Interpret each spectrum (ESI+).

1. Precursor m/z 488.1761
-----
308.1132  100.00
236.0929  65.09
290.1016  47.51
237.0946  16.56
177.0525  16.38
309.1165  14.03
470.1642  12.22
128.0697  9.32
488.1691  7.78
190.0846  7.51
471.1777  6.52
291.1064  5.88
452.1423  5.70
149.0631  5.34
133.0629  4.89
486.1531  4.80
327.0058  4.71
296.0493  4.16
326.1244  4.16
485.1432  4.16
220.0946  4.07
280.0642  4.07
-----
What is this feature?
Likely formula C21H29NO12 ([M+H]+, ion C21H30NO12+). Observed at 1.5 min.
Fragment ions: 128.0697 = C6H10NO2+; 133.0629 = C9H9O+; 177.0525 = C10H9O3+; 190.0846 = C11H12NO2+; 220.0946 = C12H14NO3+; 280.0642 = C9H14NO9+; 290.1016 = C15H16NO5+; 308.1132 = C15H18NO6+; 470.1642 = C21H28NO11+ (H2O lost); 488.1691 = C21H30NO12+ (precursor)

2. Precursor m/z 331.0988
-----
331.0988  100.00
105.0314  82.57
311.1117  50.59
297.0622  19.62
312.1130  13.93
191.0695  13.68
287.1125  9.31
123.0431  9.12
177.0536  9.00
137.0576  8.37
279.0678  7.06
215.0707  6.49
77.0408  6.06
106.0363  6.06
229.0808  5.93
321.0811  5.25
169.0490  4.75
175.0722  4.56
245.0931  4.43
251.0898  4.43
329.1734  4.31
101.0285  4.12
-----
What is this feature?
Likely formula C12H20O9 ([M+Na]+, ion C12H20NaO9+). This ion alone may not settle the call. Observed at 1.5 min.
Fragment ions: 123.0431 = C7H7O2+; 169.0490 = C8H9O4+; 175.0722 = C9H12NaO2+; 177.0536 = C10H9O3+; 191.0695 = C11H11O3+; 331.0988 = C12H20NaO9+ (precursor)

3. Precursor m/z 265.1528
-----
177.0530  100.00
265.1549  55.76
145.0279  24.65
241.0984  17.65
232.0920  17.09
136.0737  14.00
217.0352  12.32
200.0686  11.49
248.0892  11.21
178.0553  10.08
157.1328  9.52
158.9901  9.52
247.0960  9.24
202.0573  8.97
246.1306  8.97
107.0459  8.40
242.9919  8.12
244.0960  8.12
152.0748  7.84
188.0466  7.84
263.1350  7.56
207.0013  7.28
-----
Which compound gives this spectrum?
Best ion formula, uncertain: C14H21N2O3+. Class: Cinnamic acids and derivatives. Observed at 1.5 min.
Fragment ions: 136.0737 = C8H10NO+; 145.0279 = C9H5O2+; 157.1328 = C8H17N2O+; 177.0530 = C10H9O3+ (C4H12N2 lost); 265.1549 = C14H21N2O3+ (precursor)
Ranked candidates for C14H20N2O3 [M+H]+: Feruloylputrescine, COc1cc(C=CC(=O)NCCCCN)ccc1O 0.20; COc1ccc(C=CC(=O)NCCCCN)cc1O 0.09; something else 0.71

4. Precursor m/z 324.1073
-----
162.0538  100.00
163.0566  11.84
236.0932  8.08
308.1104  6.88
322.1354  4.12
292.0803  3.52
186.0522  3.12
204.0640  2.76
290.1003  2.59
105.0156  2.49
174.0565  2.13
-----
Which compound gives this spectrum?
Likely formula C15H17NO7 ([M+H]+, ion C15H18NO7+). Observed at 1.5 min.
Fragment ions: 162.0538 = C9H8NO2+

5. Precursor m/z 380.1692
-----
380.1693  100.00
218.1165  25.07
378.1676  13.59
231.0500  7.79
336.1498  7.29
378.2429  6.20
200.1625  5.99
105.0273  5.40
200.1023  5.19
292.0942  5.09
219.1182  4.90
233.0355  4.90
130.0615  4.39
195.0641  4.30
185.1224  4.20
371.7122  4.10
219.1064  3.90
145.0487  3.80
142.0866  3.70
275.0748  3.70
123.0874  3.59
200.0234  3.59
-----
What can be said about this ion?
Likely formula C19H25NO7 ([M+H]+, ion C19H26NO7+). This scan alone may not settle the call. Observed at 1.7 min.
Fragment ions: 142.0866 = C7H12NO2+; 145.0487 = C6H9O4+; 195.0641 = C10H11O4+; 200.1625 = C11H22NO2+; 218.1165 = C13H16NO2+; 231.0500 = C9H11O7+; 292.0942 = C18H14NO3+ (CH12O4 lost); 380.1693 = C19H26NO7+ (precursor)
Ranked candidates for C19H25NO7 [M+H]+: Bruceolline M, CC(C)(O)C(=O)Cc1cn(C2OC(CO)C(O)C(O)C2O)c2ccccc12 0.23; something else 0.77

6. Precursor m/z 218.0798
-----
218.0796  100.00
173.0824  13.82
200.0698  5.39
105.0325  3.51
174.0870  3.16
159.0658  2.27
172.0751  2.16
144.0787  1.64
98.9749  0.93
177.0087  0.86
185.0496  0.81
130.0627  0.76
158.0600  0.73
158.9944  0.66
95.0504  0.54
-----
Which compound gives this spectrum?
Tentatively 2-(1-methyl-4-oxoquinolin-2-yl)acetic acid, Cn1c(CC(=O)O)cc(=O)c2ccccc21 (C12H11NO3, [M+H]+). Class: Quinolines and derivatives. Observed at 1.6 min.
Fragment ions: 105.0325 = C7H5O+; 130.0627 = C9H8N+ (C3H4O3 lost); 144.0787 = C10H10N+ (C2H2O3 lost); 158.0600 = C10H8NO+ (C2H4O2 lost); 172.0751 = C11H10NO+ (CH2O2 lost); 200.0698 = C12H10NO2+ (H2O lost); 218.0796 = C12H12NO3+ (precursor)
Ranked candidates for C12H11NO3 [M+H]+: 2-(1-methyl-4-oxoquinolin-2-yl)acetic acid, Cn1c(CC(=O)O)cc(=O)c2ccccc21 0.55; 2-(1-methyl-2-oxoquinolin-4-yl)acetic acid, Cn1c(=O)cc(CC(=O)O)c2ccccc21 0.06; something else 0.39

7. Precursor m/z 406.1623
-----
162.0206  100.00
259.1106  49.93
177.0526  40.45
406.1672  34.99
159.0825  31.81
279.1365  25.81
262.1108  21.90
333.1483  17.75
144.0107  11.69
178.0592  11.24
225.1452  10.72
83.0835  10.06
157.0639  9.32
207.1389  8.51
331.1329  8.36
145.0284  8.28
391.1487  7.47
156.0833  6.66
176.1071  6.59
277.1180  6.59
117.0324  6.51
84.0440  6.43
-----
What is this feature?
By mass alone: 84.0440 C4H6NO+, 83.0835 C6H11+. Ranked ion formulas (unconfirmed): C16H28N3O7S+ (100% of fragment height). Observed at 1.7 min.

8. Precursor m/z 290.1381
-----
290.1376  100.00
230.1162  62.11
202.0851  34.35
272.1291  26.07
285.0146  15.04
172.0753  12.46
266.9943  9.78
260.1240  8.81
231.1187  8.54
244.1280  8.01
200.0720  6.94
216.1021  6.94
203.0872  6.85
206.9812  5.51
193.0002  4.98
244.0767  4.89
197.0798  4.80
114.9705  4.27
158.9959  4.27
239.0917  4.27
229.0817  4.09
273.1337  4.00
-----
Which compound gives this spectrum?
Likely formula C16H19NO4 ([M+H]+, ion C16H20NO4+). This scan alone may not settle the call. Observed at 1.7 min.
Fragment ions: 172.0753 = C11H10NO+; 197.0798 = C10H13O4+ (C6H7N lost); 202.0851 = C12H12NO2+ (C4H8O2 lost); 216.1021 = C13H14NO2+ (C3H6O2 lost); 230.1162 = C14H16NO2+ (C2H4O2 lost); 260.1240 = C15H18NO3+ (CH2O lost); 290.1376 = C16H20NO4+ (precursor)

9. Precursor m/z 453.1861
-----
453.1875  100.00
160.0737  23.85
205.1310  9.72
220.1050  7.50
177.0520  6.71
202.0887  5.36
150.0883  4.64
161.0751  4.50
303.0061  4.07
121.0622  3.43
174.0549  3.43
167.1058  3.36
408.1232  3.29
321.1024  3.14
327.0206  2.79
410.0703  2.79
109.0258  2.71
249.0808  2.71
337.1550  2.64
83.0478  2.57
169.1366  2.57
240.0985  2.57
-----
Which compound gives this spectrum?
Likely formula C21H28N2O9 ([M+H]+, ion C21H29N2O9+). This scan alone may not settle the call. Observed at 1.4 min.
Fragment ions: 83.0478 = C5H7O+; 160.0737 = C10H10NO+; 167.1058 = C10H15O2+; 174.0549 = C10H8NO2+; 177.0520 = C10H9O3+; 205.1310 = C12H17N2O+; 240.0985 = C15H14NO2+; 408.1232 = C19H22NO9+ (C2H7N lost); 453.1875 = C21H29N2O9+ (precursor)
Ranked candidates for C21H28N2O9 [M+H]+: CN(C)CCc1c[nH]c2ccc(OC3OC(COC(=O)CC(=O)O)C(O)C(O)C3O)cc12 (in silico) 0.10; CN(C)CCc1c[nH]c2cccc(OC3OC(COC(=O)CC(=O)O)C(O)C(O)C3O)c12 (in silico) 0.05; something else 0.85

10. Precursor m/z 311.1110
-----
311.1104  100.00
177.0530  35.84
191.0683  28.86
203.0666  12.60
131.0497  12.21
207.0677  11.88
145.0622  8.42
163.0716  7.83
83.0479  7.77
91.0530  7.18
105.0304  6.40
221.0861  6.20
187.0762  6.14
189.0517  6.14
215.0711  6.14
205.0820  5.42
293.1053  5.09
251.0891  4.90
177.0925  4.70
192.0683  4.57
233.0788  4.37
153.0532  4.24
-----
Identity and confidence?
Best ion formula, uncertain: C15H19O7+. Observed at 1.5 min.
Fragment ions: 83.0479 = C5H7O+; 91.0530 = C7H7+; 145.0622 = C10H9O+; 153.0532 = C8H9O3+; 177.0530 = C10H9O3+; 189.0517 = C11H9O3+; 191.0683 = C11H11O3+; 233.0788 = C13H13O4+ (C2H6O3 lost); 251.0891 = C13H15O5+ (C2H4O2 lost); 311.1104 = C15H19O7+ (precursor)

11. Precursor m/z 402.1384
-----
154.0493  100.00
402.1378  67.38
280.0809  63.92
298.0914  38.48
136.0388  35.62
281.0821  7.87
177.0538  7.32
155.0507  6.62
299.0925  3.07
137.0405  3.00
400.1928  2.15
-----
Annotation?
Likely formula C17H23NO10 ([M+H]+, ion C17H24NO10+). Observed at 1.4 min.
Fragment ions: 136.0388 = C7H6NO2+; 154.0493 = C7H8NO3+; 177.0538 = C10H9O3+; 280.0809 = C13H14NO6+; 298.0914 = C13H16NO7+; 402.1378 = C17H24NO10+ (precursor)
Ranked candidates for C17H23NO10 [M+H]+: CC(C)(OC1OC(COC(=O)c2cc(N)ccc2O)C(O)C(O)C1O)C(=O)O (in silico) 0.16; CC(CC(=O)O)OC1OC(COC(=O)c2cc(N)ccc2O)C(O)C(O)C1O (in silico) 0.03; something else 0.81

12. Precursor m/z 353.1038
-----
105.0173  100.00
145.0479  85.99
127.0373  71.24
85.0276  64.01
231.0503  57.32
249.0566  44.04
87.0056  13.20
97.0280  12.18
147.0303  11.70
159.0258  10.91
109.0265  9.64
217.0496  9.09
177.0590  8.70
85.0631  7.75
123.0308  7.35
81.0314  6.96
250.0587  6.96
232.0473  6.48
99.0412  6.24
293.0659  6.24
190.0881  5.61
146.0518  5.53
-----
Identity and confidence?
Best ion formula, uncertain: C13H21O11+. This ion alone may not settle the call. Observed at 1.4 min.
Fragment ions: 85.0276 = C4H5O2+; 85.0631 = C5H9O+; 87.0056 = C3H3O3+; 97.0280 = C5H5O2+; 105.0173 = C3H5O4+; 109.0265 = C6H5O2+; 127.0373 = C6H7O3+; 145.0479 = C6H9O4+; 217.0496 = C12H9O4+; 231.0503 = C9H11O7+; 249.0566 = C9H13O8+

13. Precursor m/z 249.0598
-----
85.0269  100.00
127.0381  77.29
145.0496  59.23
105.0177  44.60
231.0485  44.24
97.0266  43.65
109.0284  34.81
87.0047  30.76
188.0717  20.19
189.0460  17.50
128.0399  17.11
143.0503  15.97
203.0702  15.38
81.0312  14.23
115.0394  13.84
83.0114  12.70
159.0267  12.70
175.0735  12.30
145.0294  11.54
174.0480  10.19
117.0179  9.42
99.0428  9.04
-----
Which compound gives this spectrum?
Best ion formula, uncertain: C9H13O8+. May be an in-source fragment. Observed at 1.4 min.
Fragment ions: 83.0114 = C4H3O2+; 85.0269 = C4H5O2+; 97.0266 = C5H5O2+; 99.0428 = C5H7O2+; 105.0177 = C3H5O4+; 109.0284 = C6H5O2+; 115.0394 = C5H7O3+; 117.0179 = C4H5O4+; 127.0381 = C6H7O3+; 145.0496 = C6H9O4+; 159.0267 = C6H7O5+ (C3H6O3 lost); 231.0485 = C9H11O7+ (H2O lost)

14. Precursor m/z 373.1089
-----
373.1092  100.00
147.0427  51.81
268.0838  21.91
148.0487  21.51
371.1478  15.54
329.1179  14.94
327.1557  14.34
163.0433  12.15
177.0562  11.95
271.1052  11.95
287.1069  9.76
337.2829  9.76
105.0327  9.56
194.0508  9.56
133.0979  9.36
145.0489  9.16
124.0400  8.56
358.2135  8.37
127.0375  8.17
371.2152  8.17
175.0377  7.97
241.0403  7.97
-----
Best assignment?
Best ion formula, uncertain: C14H22NaO10+. This scan alone may not settle the call. Observed at 1.4 min.
Fragment ions: 105.0327 = C7H5O+; 127.0375 = C6H7O3+; 145.0489 = C6H9O4+; 147.0427 = C9H7O2+; 175.0377 = C10H7O3+; 287.1069 = C11H20NaO7+ (C3H2O3 lost); 329.1179 = C13H22NaO8+ (CO2 lost); 373.1092 = C14H22NaO10+ (precursor)

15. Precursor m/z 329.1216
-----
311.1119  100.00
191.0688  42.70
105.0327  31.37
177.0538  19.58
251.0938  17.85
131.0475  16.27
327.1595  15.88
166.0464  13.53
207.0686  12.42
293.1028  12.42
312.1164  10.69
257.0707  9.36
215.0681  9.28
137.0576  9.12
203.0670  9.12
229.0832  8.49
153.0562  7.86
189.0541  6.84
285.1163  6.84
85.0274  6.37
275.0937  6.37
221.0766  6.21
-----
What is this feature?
Likely formula C15H20O8 ([M+H]+, ion C15H21O8+). Observed at 1.5 min.
Fragment ions: 85.0274 = C4H5O2+; 105.0327 = C7H5O+; 131.0475 = C9H7O+; 137.0576 = C8H9O2+; 177.0538 = C10H9O3+; 191.0688 = C11H11O3+; 203.0670 = C12H11O3+; 215.0681 = C13H11O3+; 229.0832 = C14H13O3+; 311.1119 = C15H19O7+ (H2O lost)

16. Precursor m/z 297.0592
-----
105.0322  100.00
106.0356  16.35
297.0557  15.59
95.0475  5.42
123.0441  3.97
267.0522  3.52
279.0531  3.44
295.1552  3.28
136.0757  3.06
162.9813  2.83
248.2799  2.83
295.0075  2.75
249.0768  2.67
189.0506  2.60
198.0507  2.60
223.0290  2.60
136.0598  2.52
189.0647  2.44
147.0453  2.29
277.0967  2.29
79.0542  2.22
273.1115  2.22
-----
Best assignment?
Best ion formula, uncertain: C13H13O8+. This scan alone may not settle the call. Observed at 1.7 min.
Fragment ions: 95.0475 = C6H7O+; 105.0322 = C7H5O+; 297.0557 = C13H13O8+ (precursor)

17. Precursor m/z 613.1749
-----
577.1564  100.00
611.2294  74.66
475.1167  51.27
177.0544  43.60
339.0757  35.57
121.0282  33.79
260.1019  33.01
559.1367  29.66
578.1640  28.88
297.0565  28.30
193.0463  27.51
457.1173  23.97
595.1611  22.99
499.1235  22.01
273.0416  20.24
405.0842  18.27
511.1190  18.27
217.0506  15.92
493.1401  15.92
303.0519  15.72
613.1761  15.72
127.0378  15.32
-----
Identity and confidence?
Composition C27H33O16+; not identified further. Observed at 1.6 min.
Fragment ions: 121.0282 = C7H5O2+; 127.0378 = C6H7O3+; 177.0544 = C10H9O3+; 273.0416 = C7H13O11+; 297.0565 = C13H13O8+; 303.0519 = C8H15O12+; 339.0757 = C8H19O14+; 405.0842 = C12H21O15+; 457.1173 = C16H25O15+; 475.1167 = C23H23O11+; 511.1190 = C26H23O11+; 559.1367 = C27H27O13+ (3 H2O lost); 595.1611 = C27H31O15+ (H2O lost); 613.1761 = C27H33O16+ (precursor)
Ranked candidates for C27H32O16 [M+H]+: O=C(CC(=O)c1c(O)c(C2OC(CO)C(O)C(O)C2O)c(O)c(C2OC(CO)C(O)C(O)C2O)c1O)c1ccc(O)cc1 0.14; something else 0.86

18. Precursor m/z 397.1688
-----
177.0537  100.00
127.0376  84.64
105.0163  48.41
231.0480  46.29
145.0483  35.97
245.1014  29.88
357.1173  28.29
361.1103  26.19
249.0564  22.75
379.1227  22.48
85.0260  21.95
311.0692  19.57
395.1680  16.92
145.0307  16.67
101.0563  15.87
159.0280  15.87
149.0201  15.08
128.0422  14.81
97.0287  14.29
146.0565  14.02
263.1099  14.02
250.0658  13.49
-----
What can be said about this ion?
Best ion formula, uncertain: C16H29O11+. Observed at 1.6 min.
Fragment ions: 97.0287 = C5H5O2+; 105.0163 = C3H5O4+; 127.0376 = C6H7O3+; 145.0483 = C6H9O4+; 159.0280 = C6H7O5+; 177.0537 = C10H9O3+; 245.1014 = C11H17O6+; 249.0564 = C9H13O8+; 263.1099 = C11H19O7+
Ranked candidates for C16H28O11 [M+H]+: CC=CCOC1OC(CO)C(OC2OC(CO)C(O)C(O)C2O)C(O)C1O 0.10; CCC(=O)OCC1OC(OC2OC(CC)C(O)C(O)C2O)C(O)C(O)C1O 0.09; CCC(C)C(=O)OC1OC(COC2OCC(O)C(O)C2O)C(O)C(O)C1O 0.06; something else 0.75

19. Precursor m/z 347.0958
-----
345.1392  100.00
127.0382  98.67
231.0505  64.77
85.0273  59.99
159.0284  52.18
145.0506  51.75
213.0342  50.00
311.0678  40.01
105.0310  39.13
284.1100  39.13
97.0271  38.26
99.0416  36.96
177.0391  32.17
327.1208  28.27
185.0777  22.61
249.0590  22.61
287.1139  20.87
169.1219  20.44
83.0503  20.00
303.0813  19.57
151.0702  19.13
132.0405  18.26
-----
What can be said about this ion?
Best ion formula, uncertain: C14H19O10+. This scan alone may not settle the call. Observed at 1.4 min.

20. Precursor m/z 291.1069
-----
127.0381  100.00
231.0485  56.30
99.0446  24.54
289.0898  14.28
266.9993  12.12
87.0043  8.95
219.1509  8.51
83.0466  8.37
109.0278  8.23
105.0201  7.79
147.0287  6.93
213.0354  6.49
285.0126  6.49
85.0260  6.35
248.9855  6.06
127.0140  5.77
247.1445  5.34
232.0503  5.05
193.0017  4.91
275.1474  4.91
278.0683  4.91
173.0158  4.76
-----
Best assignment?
Likely formula C12H18O8 ([M+H]+, ion C12H19O8+). Observed at 1.5 min.
Fragment ions: 99.0446 = C5H7O2+; 109.0278 = C6H5O2+; 127.0381 = C6H7O3+; 147.0287 = C5H7O5+; 231.0485 = C9H11O7+ (C3H8O lost)

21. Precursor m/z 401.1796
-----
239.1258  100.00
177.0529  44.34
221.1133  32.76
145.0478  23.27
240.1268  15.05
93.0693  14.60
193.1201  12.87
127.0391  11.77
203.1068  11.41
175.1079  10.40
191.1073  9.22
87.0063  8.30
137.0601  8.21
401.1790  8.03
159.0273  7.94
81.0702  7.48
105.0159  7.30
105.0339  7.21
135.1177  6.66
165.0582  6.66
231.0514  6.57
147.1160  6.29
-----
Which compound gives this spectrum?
Likely formula C19H28O9 ([M+H]+, ion C19H29O9+). Observed at 1.7 min.
Fragment ions: 81.0702 = C6H9+; 87.0063 = C3H3O3+; 93.0693 = C7H9+; 105.0339 = C7H5O+; 127.0391 = C6H7O3+; 137.0601 = C8H9O2+; 145.0478 = C6H9O4+; 147.1160 = C11H15+; 159.0273 = C6H7O5+; 177.0529 = C10H9O3+; 193.1201 = C12H17O2+; 203.1068 = C13H15O2+; 239.1258 = C13H19O4+; 401.1790 = C19H29O9+ (precursor)

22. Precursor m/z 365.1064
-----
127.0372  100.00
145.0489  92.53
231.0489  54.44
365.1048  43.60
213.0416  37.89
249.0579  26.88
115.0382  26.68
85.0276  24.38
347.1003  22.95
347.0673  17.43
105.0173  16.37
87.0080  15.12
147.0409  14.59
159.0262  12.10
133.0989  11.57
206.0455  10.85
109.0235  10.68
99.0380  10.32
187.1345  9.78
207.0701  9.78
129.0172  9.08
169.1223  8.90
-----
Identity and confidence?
Best ion formula, uncertain: C14H21O11+. Observed at 1.4 min.
Fragment ions: 85.0276 = C4H5O2+; 87.0080 = C3H3O3+; 105.0173 = C3H5O4+; 115.0382 = C5H7O3+; 127.0372 = C6H7O3+; 129.0172 = C5H5O4+; 133.0989 = C10H13+; 145.0489 = C6H9O4+; 159.0262 = C6H7O5+; 169.1223 = C10H17O2+; 231.0489 = C9H11O7+; 249.0579 = C9H13O8+; 365.1048 = C14H21O11+ (precursor)

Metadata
Organism or sample type: Citrus sinensis
Acquired on: maXis 4G
Preparation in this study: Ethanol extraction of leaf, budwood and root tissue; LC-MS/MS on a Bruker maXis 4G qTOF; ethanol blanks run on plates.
Extract: ethanol
Disease rating: 3
Setting: orchard grove
Strain: Valencia scion
Material: Roots
Genotype: rootstock Swingle
Title: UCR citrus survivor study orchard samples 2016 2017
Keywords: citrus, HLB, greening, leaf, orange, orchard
